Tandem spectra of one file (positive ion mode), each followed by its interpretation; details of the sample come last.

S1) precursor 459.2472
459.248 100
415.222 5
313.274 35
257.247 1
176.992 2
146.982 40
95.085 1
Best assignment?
[M+Na]+ of C21H41O7P; a weak lead is C=COP(=O)(O)OCC(O)COC(=O)CCCCCCCCCCCCCCC or something close to it. Observed at 7.5 min.
Annotated peaks: 146.982 C2H5NaO4P+ | 313.274 C19H37O3+ loss of C2H4NaO4P | 415.222 C19H37NaO6P+ loss of C2H4O | 459.248 C21H41NaO7P+ (precursor)
Chance of each structure for C21H41O7P [M+Na]+: C=COP(=O)(O)OCC(O)COC(=O)CCCCCCCCCCCCCCC (25%) | CCCCCCCCCCCCCCCC(=O)OCC(O)COP1(=O)OCCO1 (in silico) (10%) | not listed (65%)

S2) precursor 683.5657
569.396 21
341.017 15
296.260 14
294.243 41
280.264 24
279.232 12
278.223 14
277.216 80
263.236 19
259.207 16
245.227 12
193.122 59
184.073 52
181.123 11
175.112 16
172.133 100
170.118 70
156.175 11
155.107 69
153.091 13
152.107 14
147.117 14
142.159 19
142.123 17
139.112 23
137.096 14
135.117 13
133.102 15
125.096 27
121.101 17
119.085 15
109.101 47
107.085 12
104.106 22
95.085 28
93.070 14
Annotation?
Candidate ion formulas, none certain: C38H75N4O6+, score 0.12. Fragments with one fitting formula: 172.133 C9H18NO2+, 170.118 C9H16NO2+, 156.175 C10H22N+, 155.107 C9H15O2+, 152.107 C9H14NO+, 147.117 C11H15+, 142.159 C9H20N+, 142.123 C8H16NO+, 139.112 C9H15O+, 137.096 C9H13O+, 135.117 C10H15+, 125.096 C8H13O+, 121.101 C9H13+, 119.085 C9H11+, 109.101 C8H13+, 107.085 C8H11+, 104.106 C5H14NO+, 95.085 C7H11+, 93.070 C7H9+. Observed at 7.5 min.

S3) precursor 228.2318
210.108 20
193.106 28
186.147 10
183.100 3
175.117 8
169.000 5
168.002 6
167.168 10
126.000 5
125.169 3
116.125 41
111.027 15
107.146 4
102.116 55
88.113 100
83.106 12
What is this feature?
Best ion formula, uncertain: C14H30NO+. A better scan would help confirm this. Observed at 7.6 min.

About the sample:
Organism: Homo sapiens
Study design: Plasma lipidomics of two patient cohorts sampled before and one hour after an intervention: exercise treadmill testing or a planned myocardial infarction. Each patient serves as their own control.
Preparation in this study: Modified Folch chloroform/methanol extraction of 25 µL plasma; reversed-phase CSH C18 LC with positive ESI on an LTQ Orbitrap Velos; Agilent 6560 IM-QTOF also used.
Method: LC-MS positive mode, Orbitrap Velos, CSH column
Extract: modified Folch chloroform/methanol
Material: plasma
Title: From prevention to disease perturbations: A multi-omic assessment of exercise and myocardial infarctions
